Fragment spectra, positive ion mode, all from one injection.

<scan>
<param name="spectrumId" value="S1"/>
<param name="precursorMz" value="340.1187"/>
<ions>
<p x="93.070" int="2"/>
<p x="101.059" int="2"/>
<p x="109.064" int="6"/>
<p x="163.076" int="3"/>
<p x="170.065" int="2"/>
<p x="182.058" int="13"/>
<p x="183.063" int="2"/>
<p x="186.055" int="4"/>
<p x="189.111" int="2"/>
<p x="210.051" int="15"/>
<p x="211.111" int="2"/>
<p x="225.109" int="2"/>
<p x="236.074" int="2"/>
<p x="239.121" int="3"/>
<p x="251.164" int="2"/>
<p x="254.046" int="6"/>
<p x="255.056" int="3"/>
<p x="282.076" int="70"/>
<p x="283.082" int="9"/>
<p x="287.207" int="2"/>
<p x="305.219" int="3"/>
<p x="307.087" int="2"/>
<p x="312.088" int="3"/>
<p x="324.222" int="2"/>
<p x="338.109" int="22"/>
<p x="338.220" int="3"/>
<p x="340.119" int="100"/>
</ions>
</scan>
Ion formula probably C19H18NO5+. Observed at 2.9 min.
Peaks:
- m/z 109.064 C7H9O+
- m/z 182.058 C9H10O4+•
- m/z 186.055 C11H8NO2+
- m/z 210.051 C10H10O5+•
- m/z 254.046 C14H8NO4+ (C5H10O lost)
- m/z 282.076 C16H12NO4+ (C3H6O lost)
- m/z 283.082 C16H13NO4+•
- m/z 312.088 C17H14NO5+ (C2H4 lost)
- m/z 340.119 C19H18NO5+ precursor

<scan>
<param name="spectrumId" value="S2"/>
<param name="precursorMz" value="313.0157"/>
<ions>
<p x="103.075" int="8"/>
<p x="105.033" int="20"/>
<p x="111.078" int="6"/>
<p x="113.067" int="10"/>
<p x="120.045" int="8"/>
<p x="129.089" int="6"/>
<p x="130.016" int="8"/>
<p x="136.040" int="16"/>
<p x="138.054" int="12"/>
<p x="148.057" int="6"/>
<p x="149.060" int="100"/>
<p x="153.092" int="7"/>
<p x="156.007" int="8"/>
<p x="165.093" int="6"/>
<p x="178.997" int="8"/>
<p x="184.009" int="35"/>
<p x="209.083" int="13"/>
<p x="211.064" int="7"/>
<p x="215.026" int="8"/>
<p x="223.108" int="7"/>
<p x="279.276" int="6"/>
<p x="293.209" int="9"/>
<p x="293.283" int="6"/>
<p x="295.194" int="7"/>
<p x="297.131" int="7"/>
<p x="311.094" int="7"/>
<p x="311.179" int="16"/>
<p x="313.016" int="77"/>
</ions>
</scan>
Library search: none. Candidate ion formulas, none certain: C11H10ClN4O3S+, score 0.14. Observed at 2.9 min.

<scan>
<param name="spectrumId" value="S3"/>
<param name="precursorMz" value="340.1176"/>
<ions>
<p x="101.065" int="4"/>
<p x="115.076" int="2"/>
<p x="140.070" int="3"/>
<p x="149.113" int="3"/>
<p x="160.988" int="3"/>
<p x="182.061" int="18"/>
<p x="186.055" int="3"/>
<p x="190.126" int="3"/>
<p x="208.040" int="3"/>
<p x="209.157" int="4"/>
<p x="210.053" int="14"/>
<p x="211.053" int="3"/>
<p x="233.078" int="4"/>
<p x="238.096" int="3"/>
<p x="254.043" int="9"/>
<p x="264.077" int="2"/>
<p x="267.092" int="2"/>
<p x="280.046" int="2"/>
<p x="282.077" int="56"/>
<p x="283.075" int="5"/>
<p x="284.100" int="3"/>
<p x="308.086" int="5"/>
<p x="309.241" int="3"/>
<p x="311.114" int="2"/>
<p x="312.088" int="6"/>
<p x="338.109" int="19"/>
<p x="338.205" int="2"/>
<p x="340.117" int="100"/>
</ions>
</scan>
Ion formula probably C19H18NO5+. Observed at 2.9 min.
Peaks:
- m/z 115.076 C6H11O2+
- m/z 140.070 C7H10NO2+
- m/z 182.061 C12H8NO+
- m/z 186.055 C11H8NO2+
- m/z 210.053 C10H10O5+•
- m/z 254.043 C14H8NO4+ (C5H10O lost)
- m/z 282.077 C16H12NO4+ (C3H6O lost)
- m/z 312.088 C17H14NO5+ (C2H4 lost)
- m/z 340.117 C19H18NO5+ precursor

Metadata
MS platform: maXis
Preparation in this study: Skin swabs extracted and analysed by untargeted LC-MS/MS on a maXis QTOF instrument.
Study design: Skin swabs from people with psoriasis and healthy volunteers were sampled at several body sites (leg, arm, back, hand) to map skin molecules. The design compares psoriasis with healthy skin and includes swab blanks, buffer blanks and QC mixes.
Run type: pooled QC
Data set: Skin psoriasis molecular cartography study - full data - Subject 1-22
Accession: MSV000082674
